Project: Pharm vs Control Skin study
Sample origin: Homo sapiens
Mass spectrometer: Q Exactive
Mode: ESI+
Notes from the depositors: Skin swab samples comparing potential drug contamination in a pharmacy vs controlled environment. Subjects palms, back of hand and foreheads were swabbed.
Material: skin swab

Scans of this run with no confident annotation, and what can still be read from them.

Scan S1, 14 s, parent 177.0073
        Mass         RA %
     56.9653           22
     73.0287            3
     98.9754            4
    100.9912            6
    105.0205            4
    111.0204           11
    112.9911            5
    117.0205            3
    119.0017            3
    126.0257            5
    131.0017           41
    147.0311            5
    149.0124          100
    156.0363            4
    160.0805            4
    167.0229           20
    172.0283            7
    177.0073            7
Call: Reads as calcium adduct ion (CaC4H9O5+). Confidence 0.97.

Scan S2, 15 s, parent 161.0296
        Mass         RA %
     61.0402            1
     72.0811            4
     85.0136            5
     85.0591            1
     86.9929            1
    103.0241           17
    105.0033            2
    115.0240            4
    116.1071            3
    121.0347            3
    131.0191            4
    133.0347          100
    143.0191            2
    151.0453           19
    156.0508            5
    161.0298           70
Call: Reads as magnesium adduct ion (MgC4H9O5+). Confidence 0.94.

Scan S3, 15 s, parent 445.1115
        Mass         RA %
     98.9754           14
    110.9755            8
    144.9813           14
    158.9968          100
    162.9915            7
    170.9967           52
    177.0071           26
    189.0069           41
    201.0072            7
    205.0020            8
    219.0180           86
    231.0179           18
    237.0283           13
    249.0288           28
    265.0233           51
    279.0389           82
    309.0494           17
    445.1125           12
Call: Reads as metal adduct ion. Confidence 0.57.

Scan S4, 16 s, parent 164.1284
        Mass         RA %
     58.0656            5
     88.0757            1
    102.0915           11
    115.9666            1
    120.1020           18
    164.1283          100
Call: Likely tris(2-hydroxyethyl)-methylazanium, C[N+](CCO)(CCO)CCO (C7H18NO3, [M]+). Confidence 0.75.
Structure candidates for C7H18NO3 [M]+, most likely first: tris(2-hydroxyethyl)-methylazanium, C[N+](CCO)(CCO)CCO, p=0.75 | other, p=0.25

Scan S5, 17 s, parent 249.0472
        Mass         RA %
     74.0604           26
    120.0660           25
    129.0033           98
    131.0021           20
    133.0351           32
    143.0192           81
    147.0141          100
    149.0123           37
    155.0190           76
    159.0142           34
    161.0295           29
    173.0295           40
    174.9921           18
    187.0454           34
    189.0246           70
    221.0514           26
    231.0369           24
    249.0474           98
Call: Mass differences fit H2O to 231.0369, CO to 221.0514. By mass alone: 74.0604 C3H8NO+.

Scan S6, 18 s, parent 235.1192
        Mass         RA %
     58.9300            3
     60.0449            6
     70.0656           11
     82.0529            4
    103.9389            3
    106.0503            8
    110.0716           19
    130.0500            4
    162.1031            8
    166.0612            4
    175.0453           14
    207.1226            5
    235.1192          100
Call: Likely Cyclo(his-pro), O=C1C(Cc2cnc[nH]2)N=C(O)C2CCCN12 (C11H14N4O2, [M+H]+). Likely class: Carboxylic acids and derivatives. Confidence 0.84.
Structure candidates, most likely first: Cyclo(his-pro), O=C1C(Cc2cnc[nH]2)N=C(O)C2CCCN12 as [M+H]+, p=0.84 | Histidylproline, NC(Cc1c[nH]cn1)C(=O)N1CCCC1C(=O)O as [M+H-H2O]+, p=0.04 | other, p=0.12

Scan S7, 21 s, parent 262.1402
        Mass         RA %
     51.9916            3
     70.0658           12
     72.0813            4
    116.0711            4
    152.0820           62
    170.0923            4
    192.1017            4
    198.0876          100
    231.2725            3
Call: By mass alone: 70.0658 C4H8N+. Tentative formulas, best first: C10H20N3O5+ (score 0.82, explains 83%). Top candidate: [M+H]+ of C10H19N3O5.

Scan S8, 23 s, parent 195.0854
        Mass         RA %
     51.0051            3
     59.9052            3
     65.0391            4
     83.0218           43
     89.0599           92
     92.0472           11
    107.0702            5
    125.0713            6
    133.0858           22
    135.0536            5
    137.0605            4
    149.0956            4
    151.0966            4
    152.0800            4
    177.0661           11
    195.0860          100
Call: Likely formula C6H12N4O2 ([M+Na]+, ion C6H12N4NaO2+). Confidence 0.72.
Structure candidates for C6H12N4O2 [M+Na]+, most likely first: NC(=O)NC1CCCN1C(N)=O (in silico), p=0.16 | Crotonylidene diurea, CC1CC(NC(N)=O)NC(=O)N1, p=0.10 | other, p=0.74

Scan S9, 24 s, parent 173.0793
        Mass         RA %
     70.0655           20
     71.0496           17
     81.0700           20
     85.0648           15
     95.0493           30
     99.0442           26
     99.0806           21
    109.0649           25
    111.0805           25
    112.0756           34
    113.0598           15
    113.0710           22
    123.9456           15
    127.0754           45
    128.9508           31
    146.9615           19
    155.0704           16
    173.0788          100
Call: By mass alone: 127.0754 C7H11O2+, 112.0756 C6H10NO+, 109.0649 C7H9O+, 99.0442 C5H7O2+, 95.0493 C6H7O+.

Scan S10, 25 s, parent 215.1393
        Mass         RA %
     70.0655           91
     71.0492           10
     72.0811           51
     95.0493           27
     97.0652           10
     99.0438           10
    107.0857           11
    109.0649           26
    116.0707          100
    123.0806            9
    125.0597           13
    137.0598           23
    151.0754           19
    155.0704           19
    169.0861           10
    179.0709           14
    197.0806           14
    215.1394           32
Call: Likely formula C10H18N2O3 ([M+H]+, ion C10H19N2O3+). Likely class: Carboxylic acids and derivatives. This scan alone may not settle the call. Confidence 0.93.

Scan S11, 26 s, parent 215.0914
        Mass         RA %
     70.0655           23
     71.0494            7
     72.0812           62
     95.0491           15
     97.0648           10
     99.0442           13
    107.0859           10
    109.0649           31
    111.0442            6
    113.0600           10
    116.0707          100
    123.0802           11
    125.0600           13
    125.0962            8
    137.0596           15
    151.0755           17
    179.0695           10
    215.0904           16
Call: Mass differences fit 2 H2O to 179.0695, CH2O2 + H2O to 151.0755. By mass alone: 109.0649 C7H9O+, 99.0442 C5H7O2+, 95.0491 C6H7O+, 72.0812 C4H10N+, 70.0655 C4H8N+. Possible markers: 70.0655 (proline immonium).

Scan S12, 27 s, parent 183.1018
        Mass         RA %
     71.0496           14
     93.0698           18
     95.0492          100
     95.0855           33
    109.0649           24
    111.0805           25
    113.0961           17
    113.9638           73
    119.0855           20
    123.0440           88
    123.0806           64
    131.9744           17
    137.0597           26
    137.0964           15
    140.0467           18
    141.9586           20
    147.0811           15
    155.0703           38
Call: Mass differences fit C2H4 to 155.0703, C2H6O to 137.0597, C2H4O2 to 123.0806, CH2O2 + H2O to 119.0855. By mass alone: 155.0703 C8H11O3+, 123.0806 C8H11O+, 123.0440 C7H7O2+, 95.0855 C7H11+, 95.0492 C6H7O+.

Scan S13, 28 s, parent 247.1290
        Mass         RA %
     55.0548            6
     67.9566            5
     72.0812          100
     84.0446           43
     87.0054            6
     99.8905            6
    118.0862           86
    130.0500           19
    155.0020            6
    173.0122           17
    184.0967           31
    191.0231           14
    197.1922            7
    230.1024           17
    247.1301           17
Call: Mass differences fit NH3 to 230.1024, C5H7NO3 to 118.0862. Tentatively gamma-glutamylvaline, CC(C)C(NC(=O)CCC(N)C(=O)O)C(=O)O (C10H18N2O5, [M+H]+). Likely class: Carboxylic acids and derivatives. Confidence 0.70.
Structure candidates for C10H18N2O5 [M+H]+, most likely first: gamma-glutamylvaline, CC(C)C(NC(=O)CCC(N)C(=O)O)C(=O)O, p=0.70 | 2-amino-5-[[(1S)-1-carboxybutyl]amino]-5-oxopentanoic acid, CCCC(NC(=O)CCC(N)C(=O)O)C(=O)O, p=0.04 | other, p=0.26

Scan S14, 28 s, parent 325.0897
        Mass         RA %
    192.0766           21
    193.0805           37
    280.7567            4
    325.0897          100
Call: Ion formula C13H18NaO8+; adduct and structure open. Another ion of the same compound would help confirm this.

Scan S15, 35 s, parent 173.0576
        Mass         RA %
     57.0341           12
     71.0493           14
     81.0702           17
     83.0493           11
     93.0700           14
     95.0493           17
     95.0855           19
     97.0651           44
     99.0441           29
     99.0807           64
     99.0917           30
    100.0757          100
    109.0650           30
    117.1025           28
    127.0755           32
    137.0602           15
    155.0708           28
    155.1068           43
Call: Ion formula probably C9H10NaO2+. Another ion of the same compound would help confirm this. Much of the strong signal is not assigned to this ion.

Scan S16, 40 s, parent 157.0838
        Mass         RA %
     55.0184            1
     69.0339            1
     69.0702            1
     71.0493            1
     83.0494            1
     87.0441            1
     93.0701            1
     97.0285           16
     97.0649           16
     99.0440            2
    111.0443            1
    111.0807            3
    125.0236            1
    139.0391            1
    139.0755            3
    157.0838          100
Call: By mass alone: 99.0440 C5H7O2+, 97.0285 C5H5O2+.

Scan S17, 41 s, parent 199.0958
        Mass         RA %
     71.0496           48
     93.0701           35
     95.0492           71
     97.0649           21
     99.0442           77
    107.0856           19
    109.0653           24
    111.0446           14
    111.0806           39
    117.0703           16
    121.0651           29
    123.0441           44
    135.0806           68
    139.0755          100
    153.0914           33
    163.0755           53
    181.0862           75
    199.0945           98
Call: Mass differences fit H2O to 181.0862, 2 H2O to 163.0755, C2H4O2 to 139.0755, CH2O2 + H2O to 135.0806. By mass alone: 139.0755 C8H11O2+, 135.0806 C9H11O+, 99.0442 C5H7O2+, 95.0492 C6H7O+, 71.0496 C4H7O+.

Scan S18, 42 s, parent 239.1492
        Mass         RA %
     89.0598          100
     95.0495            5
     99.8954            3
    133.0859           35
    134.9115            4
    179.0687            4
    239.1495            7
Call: Likely pentaethylene glycol, OCCOCCOCCOCCOCCO (C10H22O6, [M+H]+). Confidence 0.88.
Structure candidates for C10H22O6 [M+H]+, most likely first: pentaethylene glycol, OCCOCCOCCOCCOCCO, p=0.88 | other, p=0.12

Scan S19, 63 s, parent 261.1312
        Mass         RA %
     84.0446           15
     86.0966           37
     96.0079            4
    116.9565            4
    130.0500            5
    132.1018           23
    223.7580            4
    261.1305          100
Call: By mass alone: 132.1018 C6H14NO2+, 96.0079 C4H2NO2+, 86.0966 C5H12N+, 84.0446 C4H6NO+. Possible markers: 86.0966 (leucine or isoleucine immonium), 84.0446 (glutamate or glutamine fragment).

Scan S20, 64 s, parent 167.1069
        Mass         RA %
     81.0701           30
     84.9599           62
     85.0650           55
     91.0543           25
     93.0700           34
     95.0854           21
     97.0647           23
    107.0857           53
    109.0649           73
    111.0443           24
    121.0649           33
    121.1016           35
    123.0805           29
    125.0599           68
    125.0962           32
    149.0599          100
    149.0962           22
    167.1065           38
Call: Mass differences fit C3H6 to 125.0599, CH2O2 to 121.1016, C2H6O to 121.0649, C2H4O2 to 107.0857. Likely formula C10H14O2 ([M+H]+, ion C10H15O2+). Confidence 0.85.

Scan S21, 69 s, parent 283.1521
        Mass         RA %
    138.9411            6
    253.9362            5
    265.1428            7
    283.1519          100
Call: Mass differences fit H2O to 265.1428. Ion formula probably C13H24NaO5+. This scan alone may not settle the call.

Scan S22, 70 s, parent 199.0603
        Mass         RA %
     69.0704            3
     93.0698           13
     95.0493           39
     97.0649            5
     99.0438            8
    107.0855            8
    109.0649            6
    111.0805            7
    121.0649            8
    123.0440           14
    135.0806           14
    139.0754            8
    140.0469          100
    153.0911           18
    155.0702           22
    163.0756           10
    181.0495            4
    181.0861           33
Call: Mass differences fit CO2 to 155.0702. Tentatively Syringic acid, COc1cc(C(=O)O)cc(OC)c1O or a related isomer (C9H10O5, [M+H]+). Likely class: Benzene and substituted derivatives. Confidence 0.52.
Structure candidates for C9H10O5 [M+H]+, most likely first: Syringic acid, COc1cc(C(=O)O)cc(OC)c1O, p=0.16 | 3-Hydroxy-4,5-dimethoxybenzoic acid, COc1cc(C(=O)O)cc(O)c1OC, p=0.16 | other, p=0.68

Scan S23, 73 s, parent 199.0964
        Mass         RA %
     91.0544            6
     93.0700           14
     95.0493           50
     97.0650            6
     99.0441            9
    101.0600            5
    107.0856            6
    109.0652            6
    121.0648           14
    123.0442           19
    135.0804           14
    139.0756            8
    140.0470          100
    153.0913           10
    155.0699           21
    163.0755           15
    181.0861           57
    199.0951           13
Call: Mass differences fit H2O to 181.0861, 2 H2O to 163.0755, CH2O2 + H2O to 135.0804. Likely formula C10H14O4 ([M+H]+, ion C10H15O4+). This scan alone may not settle the call. Confidence 0.77.

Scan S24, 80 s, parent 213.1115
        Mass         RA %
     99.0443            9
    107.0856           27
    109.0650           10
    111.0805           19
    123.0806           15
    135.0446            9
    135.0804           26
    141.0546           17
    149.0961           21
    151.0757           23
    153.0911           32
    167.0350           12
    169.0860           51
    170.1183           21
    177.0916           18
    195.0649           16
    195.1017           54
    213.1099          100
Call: Mass differences fit H2O to 195.1017, C2H4O2 to 153.0911, CH2O2 + H2O to 149.0961. By mass alone: 151.0757 C9H11O2+, 149.0961 C10H13O+, 135.0804 C9H11O+, 111.0805 C7H11O+, 107.0856 C8H11+.

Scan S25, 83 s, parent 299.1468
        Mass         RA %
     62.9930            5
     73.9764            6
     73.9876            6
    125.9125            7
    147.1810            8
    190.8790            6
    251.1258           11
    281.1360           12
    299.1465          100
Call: Mass differences fit H2O to 281.1360. Ion formula probably C13H24NaO6+.
